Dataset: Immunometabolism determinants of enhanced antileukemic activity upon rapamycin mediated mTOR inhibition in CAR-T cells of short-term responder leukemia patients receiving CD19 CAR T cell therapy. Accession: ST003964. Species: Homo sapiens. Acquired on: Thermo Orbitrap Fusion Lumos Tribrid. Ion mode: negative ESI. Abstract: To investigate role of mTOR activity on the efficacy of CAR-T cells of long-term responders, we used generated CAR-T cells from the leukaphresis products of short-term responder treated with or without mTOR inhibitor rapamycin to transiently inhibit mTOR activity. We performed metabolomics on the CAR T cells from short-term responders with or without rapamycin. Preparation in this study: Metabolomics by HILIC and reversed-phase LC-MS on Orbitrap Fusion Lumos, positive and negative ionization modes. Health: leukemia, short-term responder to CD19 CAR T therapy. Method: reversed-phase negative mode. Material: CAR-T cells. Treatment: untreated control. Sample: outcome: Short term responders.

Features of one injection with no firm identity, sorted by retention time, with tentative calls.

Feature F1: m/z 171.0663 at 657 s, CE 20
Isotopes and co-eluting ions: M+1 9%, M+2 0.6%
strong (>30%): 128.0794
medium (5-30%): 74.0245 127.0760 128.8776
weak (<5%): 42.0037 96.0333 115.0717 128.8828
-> Composition C8H11O4-; not identified further. Some main peaks are unassigned, so the spectrum may be mixed.

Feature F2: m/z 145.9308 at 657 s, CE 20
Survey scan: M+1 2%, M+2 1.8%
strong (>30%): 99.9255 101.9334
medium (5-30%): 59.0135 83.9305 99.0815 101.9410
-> Likely inorganic or metal-containing ion. Confidence 0.80.

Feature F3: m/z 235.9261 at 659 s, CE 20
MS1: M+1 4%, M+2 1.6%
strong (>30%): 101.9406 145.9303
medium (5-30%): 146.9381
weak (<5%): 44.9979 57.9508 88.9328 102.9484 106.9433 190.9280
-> Likely inorganic or metal-containing ion. Confidence 0.80.

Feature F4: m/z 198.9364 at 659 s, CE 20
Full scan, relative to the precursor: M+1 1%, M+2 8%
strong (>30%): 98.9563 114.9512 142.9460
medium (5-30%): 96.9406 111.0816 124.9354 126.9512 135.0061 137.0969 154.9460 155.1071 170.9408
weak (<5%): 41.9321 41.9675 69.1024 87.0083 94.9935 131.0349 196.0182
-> Likely inorganic or metal-containing ion. Confidence 0.80.

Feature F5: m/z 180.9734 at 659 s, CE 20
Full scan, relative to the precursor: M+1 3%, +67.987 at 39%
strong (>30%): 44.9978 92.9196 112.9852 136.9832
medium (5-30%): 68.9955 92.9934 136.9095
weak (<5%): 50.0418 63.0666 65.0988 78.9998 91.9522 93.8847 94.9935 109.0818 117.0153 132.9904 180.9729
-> Likely inorganic or metal-containing ion. Confidence 0.80.

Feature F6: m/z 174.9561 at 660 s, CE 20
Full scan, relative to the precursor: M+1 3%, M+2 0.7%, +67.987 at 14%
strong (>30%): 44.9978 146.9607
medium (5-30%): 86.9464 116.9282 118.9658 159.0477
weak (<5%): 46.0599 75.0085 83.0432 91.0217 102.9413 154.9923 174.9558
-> Likely inorganic or metal-containing ion. Confidence 0.80.

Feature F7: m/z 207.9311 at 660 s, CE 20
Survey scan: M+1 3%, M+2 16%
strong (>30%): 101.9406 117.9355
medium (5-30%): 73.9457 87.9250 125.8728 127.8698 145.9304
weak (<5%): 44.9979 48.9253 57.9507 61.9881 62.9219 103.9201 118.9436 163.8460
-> Likely inorganic or metal-containing ion. Confidence 0.80.

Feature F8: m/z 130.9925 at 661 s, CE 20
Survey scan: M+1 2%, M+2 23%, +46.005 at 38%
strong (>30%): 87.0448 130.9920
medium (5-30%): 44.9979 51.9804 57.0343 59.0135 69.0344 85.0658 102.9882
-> No confident formula. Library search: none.
